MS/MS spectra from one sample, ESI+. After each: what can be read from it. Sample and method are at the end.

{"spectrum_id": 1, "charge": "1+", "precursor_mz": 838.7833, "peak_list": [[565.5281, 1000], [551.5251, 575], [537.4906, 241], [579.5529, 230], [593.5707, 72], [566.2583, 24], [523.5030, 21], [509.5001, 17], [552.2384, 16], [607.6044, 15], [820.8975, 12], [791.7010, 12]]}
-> Composition C52H104NO6+; not identified further. Retention 1709 s.

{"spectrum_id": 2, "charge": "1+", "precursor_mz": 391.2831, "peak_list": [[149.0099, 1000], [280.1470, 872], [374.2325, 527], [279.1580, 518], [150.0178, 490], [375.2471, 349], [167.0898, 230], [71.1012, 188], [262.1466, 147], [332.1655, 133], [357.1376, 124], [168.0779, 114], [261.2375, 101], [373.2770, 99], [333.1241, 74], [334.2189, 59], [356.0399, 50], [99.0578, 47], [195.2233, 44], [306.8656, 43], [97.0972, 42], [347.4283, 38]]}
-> Best ion formula, uncertain: C24H39O4+. Much of the strong signal is not assigned to this ion. Retention 1722 s.

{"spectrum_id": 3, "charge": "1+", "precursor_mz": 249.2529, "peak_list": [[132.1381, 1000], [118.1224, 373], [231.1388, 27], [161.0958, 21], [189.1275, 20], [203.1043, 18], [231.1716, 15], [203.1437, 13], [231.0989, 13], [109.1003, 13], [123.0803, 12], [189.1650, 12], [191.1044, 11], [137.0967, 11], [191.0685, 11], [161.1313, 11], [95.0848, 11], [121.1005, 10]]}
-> Low-mass fragments fit 132.1381 C7H18NO+, 118.1224 C6H16NO+. No confident formula. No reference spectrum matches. Retention 1725 s.

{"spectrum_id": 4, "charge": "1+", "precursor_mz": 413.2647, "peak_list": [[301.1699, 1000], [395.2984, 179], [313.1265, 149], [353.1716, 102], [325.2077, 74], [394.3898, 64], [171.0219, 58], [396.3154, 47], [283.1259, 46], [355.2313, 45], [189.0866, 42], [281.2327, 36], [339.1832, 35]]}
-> Best ion formula, uncertain: C24H38NaO4+. A better scan would help confirm this. Retention 1752 s.

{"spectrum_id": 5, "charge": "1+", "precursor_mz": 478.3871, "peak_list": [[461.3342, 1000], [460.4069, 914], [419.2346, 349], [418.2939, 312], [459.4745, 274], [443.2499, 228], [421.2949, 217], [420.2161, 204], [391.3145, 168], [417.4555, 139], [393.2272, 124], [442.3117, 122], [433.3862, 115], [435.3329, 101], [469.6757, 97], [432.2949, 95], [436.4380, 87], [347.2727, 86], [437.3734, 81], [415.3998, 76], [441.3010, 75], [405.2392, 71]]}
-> Best ion formula, uncertain: C29H52NO4+. A better scan would help confirm this. Retention 1764 s.

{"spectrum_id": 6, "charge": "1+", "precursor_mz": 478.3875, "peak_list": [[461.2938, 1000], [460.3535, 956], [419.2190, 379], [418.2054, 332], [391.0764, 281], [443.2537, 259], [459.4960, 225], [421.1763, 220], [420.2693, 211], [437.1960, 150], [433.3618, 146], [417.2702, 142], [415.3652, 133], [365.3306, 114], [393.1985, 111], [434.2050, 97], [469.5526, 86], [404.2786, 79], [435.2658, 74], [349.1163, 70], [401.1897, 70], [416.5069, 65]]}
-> Best ion formula, uncertain: C29H52NO4+. A better scan would help confirm this. Retention 1785 s.

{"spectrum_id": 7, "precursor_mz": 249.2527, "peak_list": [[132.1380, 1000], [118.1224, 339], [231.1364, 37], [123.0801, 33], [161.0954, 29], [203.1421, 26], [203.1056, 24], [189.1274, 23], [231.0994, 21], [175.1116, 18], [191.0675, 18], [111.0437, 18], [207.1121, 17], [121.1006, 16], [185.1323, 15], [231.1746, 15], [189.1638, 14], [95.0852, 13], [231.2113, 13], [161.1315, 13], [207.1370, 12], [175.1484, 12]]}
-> Low-mass fragments fit 132.1380 C7H18NO+, 118.1224 C6H16NO+. No confident formula. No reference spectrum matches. Retention 1826 s.

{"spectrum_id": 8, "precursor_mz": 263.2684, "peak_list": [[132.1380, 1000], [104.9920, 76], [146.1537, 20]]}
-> Best ion formula, uncertain: C14H35N2O2+. Retention 1828 s.
Fragment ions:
132.1380: C7H18NO+

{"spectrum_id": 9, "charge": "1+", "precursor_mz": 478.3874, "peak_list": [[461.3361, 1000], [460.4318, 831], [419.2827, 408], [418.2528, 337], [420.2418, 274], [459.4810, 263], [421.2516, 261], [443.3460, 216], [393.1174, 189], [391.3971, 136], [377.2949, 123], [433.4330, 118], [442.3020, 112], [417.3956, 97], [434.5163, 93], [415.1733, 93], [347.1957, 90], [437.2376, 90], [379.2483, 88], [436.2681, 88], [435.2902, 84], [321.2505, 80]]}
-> Best ion formula, uncertain: C29H52NO4+. A better scan would help confirm this. Retention 1847 s.

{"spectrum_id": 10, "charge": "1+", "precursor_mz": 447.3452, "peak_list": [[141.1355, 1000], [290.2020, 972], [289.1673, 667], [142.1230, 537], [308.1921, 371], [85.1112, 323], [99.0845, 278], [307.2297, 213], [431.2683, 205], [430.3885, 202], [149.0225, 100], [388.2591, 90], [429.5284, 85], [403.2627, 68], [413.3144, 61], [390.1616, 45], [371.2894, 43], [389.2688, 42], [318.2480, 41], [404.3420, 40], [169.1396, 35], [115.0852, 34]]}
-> Best ion formula, uncertain: C28H47O4+. A better scan would help confirm this. Much of the strong signal is not assigned to this ion. Retention 1868 s.

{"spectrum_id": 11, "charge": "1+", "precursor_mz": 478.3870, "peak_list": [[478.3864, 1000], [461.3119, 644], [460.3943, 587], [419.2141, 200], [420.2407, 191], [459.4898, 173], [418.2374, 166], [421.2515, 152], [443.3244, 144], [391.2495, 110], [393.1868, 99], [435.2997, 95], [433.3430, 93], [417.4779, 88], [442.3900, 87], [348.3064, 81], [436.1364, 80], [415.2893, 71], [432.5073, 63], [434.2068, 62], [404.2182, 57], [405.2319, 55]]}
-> Best ion formula, uncertain: C29H52NO4+. A better scan would help confirm this. Retention 1874 s.

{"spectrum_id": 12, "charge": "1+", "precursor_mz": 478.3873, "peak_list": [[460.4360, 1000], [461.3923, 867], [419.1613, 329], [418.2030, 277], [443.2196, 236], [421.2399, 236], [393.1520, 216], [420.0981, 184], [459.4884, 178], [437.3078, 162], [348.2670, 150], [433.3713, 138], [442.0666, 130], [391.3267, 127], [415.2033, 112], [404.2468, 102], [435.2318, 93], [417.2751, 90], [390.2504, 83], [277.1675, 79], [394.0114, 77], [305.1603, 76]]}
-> Best ion formula, uncertain: C29H52NO4+. A better scan would help confirm this. Retention 1900 s.

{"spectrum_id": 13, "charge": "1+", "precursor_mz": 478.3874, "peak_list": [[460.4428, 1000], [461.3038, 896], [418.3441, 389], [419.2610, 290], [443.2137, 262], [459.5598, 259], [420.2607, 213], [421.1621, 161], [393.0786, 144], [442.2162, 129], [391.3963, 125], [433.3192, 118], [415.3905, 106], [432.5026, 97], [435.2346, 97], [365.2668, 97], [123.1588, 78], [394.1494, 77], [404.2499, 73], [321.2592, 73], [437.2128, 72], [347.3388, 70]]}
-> Best ion formula, uncertain: C29H52NO4+. A better scan would help confirm this. Retention 1926 s.

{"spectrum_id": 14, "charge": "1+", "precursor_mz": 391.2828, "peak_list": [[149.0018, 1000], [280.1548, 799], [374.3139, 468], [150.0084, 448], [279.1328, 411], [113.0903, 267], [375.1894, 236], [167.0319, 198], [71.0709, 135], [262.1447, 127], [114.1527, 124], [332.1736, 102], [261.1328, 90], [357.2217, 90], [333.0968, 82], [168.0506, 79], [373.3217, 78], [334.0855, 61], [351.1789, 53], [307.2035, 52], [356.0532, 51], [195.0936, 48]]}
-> Best ion formula, uncertain: C24H39O4+. A better scan would help confirm this. Much of the strong signal is not assigned to this ion. Retention 1935 s.

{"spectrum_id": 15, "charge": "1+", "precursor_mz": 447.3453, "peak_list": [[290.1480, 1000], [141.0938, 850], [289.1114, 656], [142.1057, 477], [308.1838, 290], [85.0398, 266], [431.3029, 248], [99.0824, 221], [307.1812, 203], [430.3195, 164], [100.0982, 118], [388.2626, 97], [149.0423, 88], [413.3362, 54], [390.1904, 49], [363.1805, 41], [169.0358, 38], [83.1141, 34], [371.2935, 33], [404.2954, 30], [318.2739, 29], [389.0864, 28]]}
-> Best ion formula, uncertain: C28H47O4+. A better scan would help confirm this. Much of the strong signal is not assigned to this ion. Retention 1991 s.

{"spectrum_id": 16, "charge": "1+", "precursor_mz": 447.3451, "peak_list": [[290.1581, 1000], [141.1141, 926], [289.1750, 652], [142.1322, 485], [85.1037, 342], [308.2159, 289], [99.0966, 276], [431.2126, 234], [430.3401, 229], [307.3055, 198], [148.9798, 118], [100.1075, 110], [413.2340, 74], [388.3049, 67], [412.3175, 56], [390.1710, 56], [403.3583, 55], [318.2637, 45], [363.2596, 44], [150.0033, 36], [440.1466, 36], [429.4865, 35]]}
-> Best ion formula, uncertain: C28H47O4+. A better scan would help confirm this. Much of the strong signal is not assigned to this ion. Retention 2017 s.

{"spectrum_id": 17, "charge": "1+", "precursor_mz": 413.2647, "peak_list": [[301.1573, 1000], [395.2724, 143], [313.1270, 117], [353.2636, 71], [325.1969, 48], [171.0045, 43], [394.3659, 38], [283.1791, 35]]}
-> Composition C24H38NaO4+; not identified further. This ion alone may not settle the call. Retention 2035 s.

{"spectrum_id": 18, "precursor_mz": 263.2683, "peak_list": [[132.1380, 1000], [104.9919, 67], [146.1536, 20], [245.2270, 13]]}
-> Best ion formula, uncertain: C14H35N2O2+. Retention 2039 s.
Fragment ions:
132.1380: C7H18NO+

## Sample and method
MS platform: LTQ Velos ETD
This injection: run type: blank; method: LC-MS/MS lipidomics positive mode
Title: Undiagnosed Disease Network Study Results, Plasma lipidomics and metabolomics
